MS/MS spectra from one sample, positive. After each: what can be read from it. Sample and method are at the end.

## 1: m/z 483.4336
Large (>50%) | 425.3765 [C30H49O+ (loss of C2H6N2)]
Medium (10-50%) | 407.3668 [C30H47+ (loss of C2H8N2O)] / 426.3810 / 217.1955 [C16H25+] / 203.1815 / 177.1621 [C13H21+] / 191.1805
Small (<10%) | 189.1638 [C14H21+] / 257.2277 [C19H29+] / 163.1522 / 135.1153 / 235.2078 [C16H27O+] / 133.1041 / 204.1842 / 408.3748 / 407.4106 / 218.1983 / 221.1872 / 149.1299 / 231.2082 / 245.2281 / 205.1915
Which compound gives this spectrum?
Tentative composition C32H55N2O+. (p = 0.55). RT = 16.6 min

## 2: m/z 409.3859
Large (>50%) | 409.3831 [C30H49+ (precursor)]
Medium (10-50%) | 219.2100 [C16H27+ (loss of C14H22)] / 191.1796 / 205.1954 [C15H25+] / 217.1957 [C16H25+ (loss of C14H24)] / 163.1485 / 137.1327 [C10H17+] / 149.1324 / 203.1799 / 109.1014 [C8H13+] / 123.1167 / 95.0859 [C7H11+] / 189.1639 [C14H21+] / 135.1168 / 177.1638 [C13H21+]
Small (<10%) | 121.1011 / 231.2106 [C17H27+ (loss of C13H22)] / 271.2422 [C20H31+ (loss of C10H18)] / 161.1333 [C12H17+] / 259.2406 [C19H31+ (loss of C11H18)] / 257.2272 [C19H29+ (loss of C11H20)] / 220.2136
Best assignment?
Tentative composition C30H49+. This scan alone may not settle the call. (p = 0.89). RT = 16.8 min

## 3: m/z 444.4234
Large (>50%) | 409.3828 [C30H49+ (loss of H2O + NH3)] / 427.3929 [C30H51O+ (loss of NH3)]
Medium (10-50%) | 410.3852 / 428.3961 / 259.2419 [C19H31+ (loss of C11H23NO)] / 229.1945 [C17H25+] / 215.1797 [C16H23+] / 137.1324 [C10H17+] / 425.3782 / 163.1483 / 109.1013 [C8H13+] / 203.1795 / 231.2104 [C17H27+]
Small (<10%) | 175.1484 [C13H19+] / 149.1322 / 191.1796 / 177.1638 [C13H21+] / 247.2047 [C17H27O+ (loss of C13H27N)] / 189.1633 [C14H21+] / 95.0858 [C7H11+] / 217.1950 [C16H25+] / 123.1163
Identity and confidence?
Ion C30H54NO+, likely [M+NH4]+ of C30H50O; structure open. (p = 0.86). RT = 16.7 min

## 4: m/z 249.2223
Large (>50%) | 249.2218 [C17H29O+ (precursor)]
Medium (10-50%) | 231.2131 [C17H27+ (loss of H2O)] / 149.1337 / 135.1191 / 121.1014
Small (<10%) | 95.0849 [C7H11+ (loss of C10H18O)] / 139.1154 / 205.1931 [C15H25+ (loss of C2H4O)] / 147.1183 [C11H15+ (loss of C6H14O)] / 109.0997 [C8H13+ (loss of C9H16O)] / 193.1637 / 93.0675 / 97.0661 [C6H9O+ (loss of C11H20)] / 161.1314 [C12H17+ (loss of C5H12O)] / 207.1285 / 165.1290 [C11H17O+ (loss of C6H12)] / 179.1432 [C12H19O+ (loss of C5H10)] / 175.1447 / 163.1488 / 123.1136 / 107.0864 [C8H11+ (loss of C9H18O)] / 95.0998
Identity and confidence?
Tentative composition C17H29O+. (p = 0.80). RT = 16.8 min.
Chance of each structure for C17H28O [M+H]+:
  CC(=O)C1(C)CCC23CC1C(C)(C)C2CCC3C (0.06)
  5-(2-hydroxyethyl)isolongifol-4-ene, CC1(C)C2CCC3(C2)C1C(CCO)=CCC3(C)C (0.05)
  none of these (0.89)

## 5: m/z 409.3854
Large (>50%) | 409.3827 [C30H49+ (precursor)]
Medium (10-50%) | 191.1796 / 137.1325 [C10H17+] / 205.1959 [C15H25+] / 149.1323 / 203.1797 / 109.1010 [C8H13+] / 217.1946 [C16H25+ (loss of C14H24)] / 231.2104 [C17H27+ (loss of C13H22)] / 95.0858 [C7H11+] / 177.1637 [C13H21+] / 123.1166 / 163.1485 / 219.2106 [C16H27+ (loss of C14H22)]
Small (<10%) | 229.1948 [C17H25+ (loss of C13H24)] / 189.1635 [C14H21+] / 259.2429 [C19H31+ (loss of C11H18)] / 121.1019 / 135.1182 / 175.1474 [C13H19+] / 161.1324 [C12H17+] / 271.2425 [C20H31+ (loss of C10H18)]
Identity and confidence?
The ion is C30H49+. This scan alone may not settle the call. (p = 0.97). RT = 16.7 min

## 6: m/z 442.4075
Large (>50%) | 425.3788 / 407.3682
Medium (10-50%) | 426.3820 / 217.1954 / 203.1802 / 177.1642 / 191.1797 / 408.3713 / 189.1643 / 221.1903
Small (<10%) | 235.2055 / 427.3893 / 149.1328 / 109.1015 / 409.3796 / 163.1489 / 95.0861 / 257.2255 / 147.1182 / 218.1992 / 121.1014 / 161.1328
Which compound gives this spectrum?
Tentative composition C31H53O+. The selected precursor is its M+1 isotope peak. (p = 0.58). RT = 16.6 min

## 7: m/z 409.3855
Large (>50%) | 409.3834 [C30H49+ (precursor)]
Medium (10-50%) | 191.1791 / 217.1947 [C16H25+ (loss of C14H24)] / 137.1325 [C10H17+] / 109.1010 [C8H13+] / 203.1791 / 205.1956 [C15H25+] / 149.1331 / 189.1634 [C14H21+] / 177.1635 [C13H21+] / 123.1171 / 163.1467 / 407.3661 / 95.0853 [C7H11+] / 121.1012 / 231.2107 [C17H27+ (loss of C13H22)] / 135.1169 / 259.2419 [C19H31+ (loss of C11H18)] / 229.1953 [C17H25+ (loss of C13H24)]
Small (<10%) | 175.1475 [C13H19+] / 147.1168 [C11H15+] / 219.2142
Best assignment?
The ion is C30H49+. This scan alone may not settle the call. (p = 0.97). RT = 16.7 min

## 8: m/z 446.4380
Large (>50%) | 409.3803 / 427.3837 / 191.1799
Medium (10-50%) | 137.1322 [C10H17+] / 109.1008 [C8H13+] / 149.1326 / 95.0856 [C7H11+] / 123.1169 / 410.3855 / 163.1477 / 177.1639 [C13H21+] / 217.1948 [C16H25+] / 85.0659 [C5H9O+] / 135.1170 / 428.3923 / 192.1833 / 205.1926 / 151.1479 [C11H19+] / 121.1023 / 81.0708 [C6H9+] / 189.1632 [C14H21+] / 429.4055 [C30H53O+ (loss of NH3)]
What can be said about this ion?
Ion C30H56NO+, likely [M+NH4]+ of C30H52O; structure open. (p = 0.80). RT = 16.6 min

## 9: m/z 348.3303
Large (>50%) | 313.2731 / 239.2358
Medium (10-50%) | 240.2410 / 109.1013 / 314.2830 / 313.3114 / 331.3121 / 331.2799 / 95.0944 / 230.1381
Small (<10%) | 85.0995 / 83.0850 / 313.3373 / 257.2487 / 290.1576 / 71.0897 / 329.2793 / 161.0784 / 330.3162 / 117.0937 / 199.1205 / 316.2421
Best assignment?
Fragments with one fitting formula: 85.0995 C6H13+, 83.0850 C6H11+. No confident formula. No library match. RT = 16.7 min

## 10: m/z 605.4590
Large (>50%) | 605.4567 [C40H61O4+ (precursor)]
Medium (10-50%) | 421.3462 [C30H45O+ (loss of C10H16O3)] / 189.1636 [C14H21+] / 191.1798 / 149.0959 [C10H13O+] / 203.1802 / 147.1179 [C11H15+] / 422.3484 / 439.3585 [C30H47O2+ (loss of C10H14O2)] / 231.1742 [C16H23O+] / 215.1813 [C16H23+]
Small (<10%) | 213.1643 [C16H21+] / 133.1004 [C10H13+] / 159.1159 [C12H15+] / 201.1657 [C15H21+] / 215.1425 [C15H19O+] / 107.0478 [C7H7O+] / 121.1018 / 135.1150 / 173.1325 [C13H17+] / 149.1315 / 163.1483
Identity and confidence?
Tentative composition C40H61O4+. This scan alone may not settle the call. (p = 0.63). RT = 16.6 min

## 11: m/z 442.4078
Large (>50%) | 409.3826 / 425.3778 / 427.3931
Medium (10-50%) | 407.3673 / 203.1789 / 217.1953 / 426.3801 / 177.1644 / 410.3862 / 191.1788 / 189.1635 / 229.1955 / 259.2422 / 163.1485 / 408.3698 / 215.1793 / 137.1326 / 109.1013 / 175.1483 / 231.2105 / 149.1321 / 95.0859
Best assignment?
Losses from the precursor: NH3 to 425.3778, H2O + NH3 to 407.3673. Candidate ion formulas, none certain: C30H52NO+ (score 0.33, explains 91%); C27H56NOS+ (score 0.22, explains 96%). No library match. RT = 16.7 min

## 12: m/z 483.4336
Large (>50%) | 425.3772 [C30H49O+ (loss of C2H6N2)]
Medium (10-50%) | 407.3673 [C30H47+ (loss of C2H8N2O)] / 217.1945 [C16H25+] / 426.3824 / 203.1798 / 191.1801 / 177.1636 [C13H21+] / 189.1640 [C14H21+]
Small (<10%) | 408.3702 / 235.2064 [C16H27O+] / 221.1918 [C15H25O+] / 109.1012 [C8H13+] / 95.0865 / 163.1480 / 147.1158 / 257.2275 / 175.1503 / 161.1321 / 481.5175 / 133.1025 / 149.1299 / 135.1187
What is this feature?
Tentative composition C32H55N2O+. (p = 0.55). RT = 16.6 min

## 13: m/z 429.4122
Large (>50%) | 429.4099 [C30H53O+ (precursor)]
Medium (10-50%) | 343.3361 [C25H43+ (loss of C5H10O)] / 235.2059 [C16H27O+ (loss of C14H26)] / 139.1118 [C9H15O+] / 249.2213 [C17H29O+ (loss of C13H24)] / 344.3401 / 149.1328 / 137.1323 [C10H17+]
Small (<10%) | 427.3934 / 109.1014 [C8H13+] / 163.1486 / 217.1948 [C16H25+] / 123.1167 / 191.1793 / 95.0862 [C7H11+] / 411.3979 [C30H51+ (loss of H2O)] / 85.0655 [C5H9O+] / 135.1175 / 287.2726 [C21H35+ (loss of C9H18O)] / 181.1584 [C12H21O+] / 409.3816 / 205.1964 [C15H25+]
What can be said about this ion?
Tentative composition C30H53O+. Another ion of the same compound would help confirm this. (p = 0.65). RT = 16.8 min

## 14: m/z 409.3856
Large (>50%) | 409.3825 [C30H49+ (precursor)]
Medium (10-50%) | 191.1795 / 137.1330 [C10H17+] / 149.1323 / 163.1478 / 205.1949 [C15H25+] / 109.1009 [C8H13+] / 203.1799 / 217.1944 [C16H25+ (loss of C14H24)] / 219.2106 [C16H27+ (loss of C14H22)] / 95.0858 [C7H11+] / 123.1172 / 177.1638 [C13H21+] / 231.2108 [C17H27+ (loss of C13H22)] / 189.1635 [C14H21+]
Small (<10%) | 229.1956 [C17H25+ (loss of C13H24)] / 259.2407 [C19H31+ (loss of C11H18)] / 121.1010 / 135.1179 / 175.1478 [C13H19+] / 81.0703 [C6H9+] / 271.2418 [C20H31+ (loss of C10H18)]
Identity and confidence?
The ion is C30H49+. This scan alone may not settle the call. (p = 0.97). RT = 16.7 min

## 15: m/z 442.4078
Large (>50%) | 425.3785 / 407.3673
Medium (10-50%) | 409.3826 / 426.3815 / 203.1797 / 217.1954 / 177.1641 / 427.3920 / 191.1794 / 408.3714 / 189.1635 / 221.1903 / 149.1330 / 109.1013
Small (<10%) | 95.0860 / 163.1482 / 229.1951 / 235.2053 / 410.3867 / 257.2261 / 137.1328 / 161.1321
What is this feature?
Losses from the precursor: NH3 to 425.3785, H2O + NH3 to 407.3673. Candidate ion formulas, none certain: C30H52NO+ (score 0.63, explains 100%). The first would be C30H51NO as [M+H]+. Under C30H52NO+: assigned ions: 425.3785 C30H49O+, 407.3673 C30H47+, 257.2261 C19H29+, 235.2053 C16H27O+, 229.1951 C17H25+, 221.1903 C15H25O+, 217.1954 C16H25+, 189.1635 C14H21+, 177.1641 C13H21+, 161.1321 C12H17+, 137.1328 C10H17+, 109.1013 C8H13+, 95.0860 C7H11+. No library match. RT = 16.7 min

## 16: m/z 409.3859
Large (>50%) | 409.3824 [C30H49+ (precursor)]
Medium (10-50%) | 219.2104 [C16H27+ (loss of C14H22)] / 191.1794 / 163.1478 / 149.1328 / 137.1322 [C10H17+] / 109.1011 [C8H13+] / 205.1945 [C15H25+] / 217.1954 [C16H25+ (loss of C14H24)] / 203.1796 / 123.1171 / 95.0854 [C7H11+] / 135.1170 / 231.2108 [C17H27+ (loss of C13H22)] / 189.1636 [C14H21+] / 177.1636 [C13H21+]
Small (<10%) | 121.1014 / 259.2421 [C19H31+ (loss of C11H18)] / 271.2410 [C20H31+ (loss of C10H18)] / 179.1790 [C13H23+] / 220.2138 / 161.1316 [C12H17+]
What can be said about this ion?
Tentative composition C30H49+. This scan alone may not settle the call. (p = 0.86). RT = 16.8 min

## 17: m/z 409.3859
Large (>50%) | 409.3827 [C30H49+ (precursor)]
Medium (10-50%) | 191.1792 / 219.2104 [C16H27+ (loss of C14H22)] / 217.1953 [C16H25+ (loss of C14H24)] / 205.1951 [C15H25+] / 163.1478 / 149.1321 / 137.1330 [C10H17+] / 109.1012 [C8H13+] / 95.0857 [C7H11+] / 203.1793 / 123.1166 / 231.2102 [C17H27+ (loss of C13H22)] / 177.1640 [C13H21+] / 135.1171 / 189.1642 [C14H21+]
Small (<10%) | 161.1319 [C12H17+] / 81.0708 [C6H9+] / 175.1487 [C13H19+] / 259.2417 [C19H31+ (loss of C11H18)] / 121.1012 / 257.2262 [C19H29+ (loss of C11H20)]
Best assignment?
The ion is C30H49+. This scan alone may not settle the call. (p = 0.97). RT = 16.8 min

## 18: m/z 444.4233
Large (>50%) | 409.3825 [C30H49+ (loss of H2O + NH3)] / 427.3934 [C30H51O+ (loss of NH3)]
Medium (10-50%) | 410.3854 / 428.3951 / 425.3783 / 259.2422 [C19H31+ (loss of C11H23NO)] / 215.1793 [C16H23+] / 109.1009 [C8H13+] / 229.1950 [C17H25+] / 137.1324 [C10H17+] / 191.1786 / 163.1484 / 149.1323 / 219.2110 [C16H27+] / 217.1951 [C16H25+] / 203.1791
Small (<10%) | 123.1170 / 231.2097 [C17H27+] / 407.3665 / 177.1630 [C13H21+] / 426.3806 / 95.0854 [C7H11+]
Which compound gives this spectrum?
Ion C30H54NO+, likely [M+NH4]+ of C30H50O; structure open. (p = 0.86). RT = 16.7 min

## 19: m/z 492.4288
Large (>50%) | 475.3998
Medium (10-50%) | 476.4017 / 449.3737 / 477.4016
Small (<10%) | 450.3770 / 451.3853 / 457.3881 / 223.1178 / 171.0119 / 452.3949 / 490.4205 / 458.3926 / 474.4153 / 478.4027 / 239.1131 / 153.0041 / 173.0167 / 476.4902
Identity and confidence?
Losses from the precursor: NH3 to 475.3998. Candidate ion formulas, none certain: C27H58NO6+ (score 0.59, explains 77%). Under C27H58NO6+: fragment formulas: 475.3998 C27H55O6+, 457.3881 C27H53O5+, 450.3770 C24H52NO6+. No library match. RT = 16.7 min

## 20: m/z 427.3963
Large (>50%) | 427.3933 [C30H51O+ (precursor)] / 409.3822 [C30H49+ (loss of H2O)]
Medium (10-50%) | 179.1430 [C12H19O+] / 219.2106 [C16H27+] / 163.1480 / 191.1793 / 149.1323 / 410.3857 / 205.1946 [C15H25+] / 343.3347 [C25H43+ (loss of C5H8O)] / 109.1013 [C8H13+] / 217.1950 [C16H25+] / 203.1791 / 123.1172 / 189.1643 [C14H21+] / 137.1327 [C10H17+] / 95.0859 [C7H11+] / 165.1270 [C11H17O+] / 207.1736 [C14H23O+]
Small (<10%) | 161.1325 [C12H17+] / 135.1167 / 177.1640 [C13H21+]
Which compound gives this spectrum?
Ion C30H51O+, likely [M+H]+ of C30H50O; structure open. Class: Prenol lipids. (p = 0.85). RT = 16.8 min

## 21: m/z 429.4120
Large (>50%) | 429.4089 [C30H53O+ (precursor)]
Medium (10-50%) | 427.3934 / 343.3351 [C25H43+ (loss of C5H10O)] / 409.3821 / 179.1430 [C12H19O+] / 235.2056 [C16H27O+ (loss of C14H26)] / 149.1320 / 139.1118 [C9H15O+] / 163.1478 / 191.1794 / 219.2106 [C16H27+] / 137.1322 [C10H17+] / 410.3857 / 123.1164 / 344.3386 / 249.2209 [C17H29O+ (loss of C13H24)] / 109.1013 [C8H13+] / 205.1947 [C15H25+] / 217.1953 [C16H25+]
Small (<10%) | 95.0858 [C7H11+] / 177.1642 [C13H21+] / 135.1163
Which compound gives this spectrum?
Tentative composition C30H53O+. Another ion of the same compound would help confirm this. (p = 0.54). RT = 16.8 min

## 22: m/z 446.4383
Large (>50%) | 429.4092 [C30H53O+ (loss of NH3)]
Medium (10-50%) | 430.4124 / 343.3355 [C25H43+ (loss of C5H13NO)] / 137.1321 [C10H17+] / 249.2209 [C17H29O+ (loss of C13H27N)] / 109.1017 [C8H13+] / 123.1167 / 235.2052 [C16H27O+] / 149.1328 / 95.0856 [C7H11+] / 163.1482 / 179.1791 [C13H23+]
Small (<10%) | 177.1636 [C13H21+] / 191.1795 / 151.1485 [C11H19+] / 409.3810 / 205.1948 [C15H25+] / 81.0704 [C6H9+] / 135.1166 / 139.1117 [C9H15O+] / 85.0654 [C5H9O+] / 223.2055 [C15H27O+]
Which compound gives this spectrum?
Ion C30H56NO+, likely [M+NH4]+ of C30H52O; structure open. This scan alone may not settle the call. (p = 0.79). RT = 16.8 min

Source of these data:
Species: Euphorbia platyclada
Acquired on: Maxis II q-TOF
Preparation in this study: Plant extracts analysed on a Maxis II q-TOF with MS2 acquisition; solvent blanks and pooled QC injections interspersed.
Sample: material: stem
Project: Various plant parts
Accession: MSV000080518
